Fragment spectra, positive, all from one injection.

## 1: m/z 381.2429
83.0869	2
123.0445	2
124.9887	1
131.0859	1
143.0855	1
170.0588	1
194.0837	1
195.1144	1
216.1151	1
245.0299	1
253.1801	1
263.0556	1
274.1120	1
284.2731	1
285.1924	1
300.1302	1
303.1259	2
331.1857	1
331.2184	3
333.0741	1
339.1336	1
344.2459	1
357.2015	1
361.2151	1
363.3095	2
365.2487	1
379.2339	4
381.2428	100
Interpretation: Fragments with one fitting formula: 143.0855 C11H11+, 131.0859 C10H11+, 123.0445 C7H7O2+. Elutes at 6.7 min.

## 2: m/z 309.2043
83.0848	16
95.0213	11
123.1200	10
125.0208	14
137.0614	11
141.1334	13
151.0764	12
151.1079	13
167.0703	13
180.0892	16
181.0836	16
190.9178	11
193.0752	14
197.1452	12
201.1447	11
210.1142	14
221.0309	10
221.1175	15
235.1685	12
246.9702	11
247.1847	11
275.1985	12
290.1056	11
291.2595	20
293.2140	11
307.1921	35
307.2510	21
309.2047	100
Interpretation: Ion formula probably C18H29O4+. This spectrum alone may not be enough to confirm it. Elutes at 6.8 min.

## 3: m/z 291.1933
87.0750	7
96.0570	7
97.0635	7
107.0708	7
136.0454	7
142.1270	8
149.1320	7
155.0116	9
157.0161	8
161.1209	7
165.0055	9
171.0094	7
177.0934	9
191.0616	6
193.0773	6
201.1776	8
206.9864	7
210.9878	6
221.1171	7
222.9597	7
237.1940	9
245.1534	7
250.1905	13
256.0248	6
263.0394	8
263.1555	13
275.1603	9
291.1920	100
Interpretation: Ion formula C16H28NaO3+; adduct and structure open. Another ion of the same compound would help confirm this. Elutes at 6.8 min.

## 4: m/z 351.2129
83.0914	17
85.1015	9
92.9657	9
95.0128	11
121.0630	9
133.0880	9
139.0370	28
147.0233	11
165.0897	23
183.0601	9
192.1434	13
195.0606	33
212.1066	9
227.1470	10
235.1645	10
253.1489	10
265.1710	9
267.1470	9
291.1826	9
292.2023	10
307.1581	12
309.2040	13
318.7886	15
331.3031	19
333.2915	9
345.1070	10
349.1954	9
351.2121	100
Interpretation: Fragments with one fitting formula: 95.0128 C5H3O2+, 85.1015 C6H13+. Elutes at 6.7 min.

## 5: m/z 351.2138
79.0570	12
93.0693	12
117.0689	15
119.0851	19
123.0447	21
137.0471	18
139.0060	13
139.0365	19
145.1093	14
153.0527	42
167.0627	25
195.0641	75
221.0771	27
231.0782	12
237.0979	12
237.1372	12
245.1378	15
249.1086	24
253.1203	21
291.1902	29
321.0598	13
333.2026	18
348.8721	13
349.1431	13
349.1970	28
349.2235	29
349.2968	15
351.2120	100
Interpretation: Ion formula probably C18H32NaO5+. This spectrum alone may not be enough to confirm it. Elutes at 6.7 min.

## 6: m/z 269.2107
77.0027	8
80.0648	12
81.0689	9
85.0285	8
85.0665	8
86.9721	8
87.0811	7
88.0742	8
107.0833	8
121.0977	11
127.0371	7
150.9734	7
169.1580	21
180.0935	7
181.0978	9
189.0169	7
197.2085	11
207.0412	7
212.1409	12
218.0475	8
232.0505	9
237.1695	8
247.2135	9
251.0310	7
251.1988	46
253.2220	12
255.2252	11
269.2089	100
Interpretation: Ion formula C16H29O3+; adduct and structure open. Elutes at 6.7 min.

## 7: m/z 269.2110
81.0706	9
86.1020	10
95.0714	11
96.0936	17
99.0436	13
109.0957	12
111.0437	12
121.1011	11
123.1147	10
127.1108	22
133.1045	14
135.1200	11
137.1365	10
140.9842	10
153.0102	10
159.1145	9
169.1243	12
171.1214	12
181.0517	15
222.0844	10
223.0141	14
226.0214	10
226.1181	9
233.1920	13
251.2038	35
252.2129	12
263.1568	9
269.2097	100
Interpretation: Ion formula probably C16H29O3+. Elutes at 6.7 min.

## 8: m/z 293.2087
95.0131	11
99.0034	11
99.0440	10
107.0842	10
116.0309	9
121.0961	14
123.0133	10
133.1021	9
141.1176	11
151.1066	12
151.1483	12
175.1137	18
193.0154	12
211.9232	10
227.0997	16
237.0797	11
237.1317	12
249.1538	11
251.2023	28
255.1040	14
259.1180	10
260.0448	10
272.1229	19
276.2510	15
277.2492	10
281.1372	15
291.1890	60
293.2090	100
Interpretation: Ion formula probably C18H29O3+. A better scan would help confirm this. Much of the strong signal is not assigned to this ion. Elutes at 6.8 min.

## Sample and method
MS platform: maXis
Sample: run type: blank
Title: CalTech murine model autism study
